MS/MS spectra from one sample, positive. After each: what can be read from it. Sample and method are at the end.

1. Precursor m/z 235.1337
strong (>30%): 57.0705 [C4H9+ (C10H10O3 lost)] 71.0494 [C4H7O+ (C10H12O2 lost)] 85.0650 [C5H9O+ (C9H10O2 lost)] 113.0598 [C6H9O2+ (C8H10O lost)] 135.0807 [C9H11O+ (C5H8O2 lost)] 152.9476 165.0909 [C10H13O2+ (C4H6O lost)] 170.9581 175.1117 [C12H15O+ (C2H4O2 lost)] 179.1069 [C11H15O2+ (C3H4O lost)] 191.1067 [C12H15O2+ (C2H4O lost)] 217.1077 235.1326 [C14H19O3+ precursor]
medium (5-30%): 107.0493 [C7H7O+ (C7H12O2 lost)] 149.0604 [C9H9O2+ (C5H10O lost)] 193.9298 210.9501 211.9399
Call: Ion formula probably C14H19O3+. Retention 262 s.

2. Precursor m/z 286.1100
strong (>30%): 268.0967 [C16H14NO3+ (H2O lost)] 286.1067 [C16H16NO4+ precursor]
medium (5-30%): 222.8999 240.9090 269.1002
weak (<5%): 57.0706 67.0398 80.9483 84.9598 103.9807 225.9044
Call: Ion formula probably C16H16NO4+. Retention 281 s.
Ranked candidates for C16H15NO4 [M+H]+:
Coumarin 343, O=C(O)c1cc2cc3c4c(c2oc1=O)CCCN4CCC3 0.18
something else 0.82

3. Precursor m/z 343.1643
strong (>30%): 132.0444 [C8H6NO+] 163.0756 [C10H11O2+ (C9H12N2O2 lost)]
medium (5-30%): 105.0337 [C7H5O+] 251.0822 297.1234 [C17H17N2O3+ (C2H6O lost)]
weak (<5%): 133.0485 177.9122 253.0896
Call: Tentatively CCOC(=O)Nc1ccccc1Cc1ccccc1NC(=O)OCC or a related isomer (C19H22N2O4, [M+H]+). Likely class: Benzene and substituted derivatives. A better scan would help confirm this. Retention 285 s.
Ranked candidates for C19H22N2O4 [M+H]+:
CCOC(=O)Nc1ccccc1Cc1ccccc1NC(=O)OCC 0.26
CCOC(=O)Nc1ccc(Cc2ccc(NC(=O)OCC)cc2)cc1 0.21
CCOC(=O)Nc1ccc(Cc2ccccc2NC(=O)OCC)cc1 0.05
something else 0.48

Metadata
Instrument: Q Exactive
Material: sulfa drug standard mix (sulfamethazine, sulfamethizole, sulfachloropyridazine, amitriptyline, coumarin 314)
Run type: standard
Data set: ONR RatStudy
Tags: Sleep Deprivation
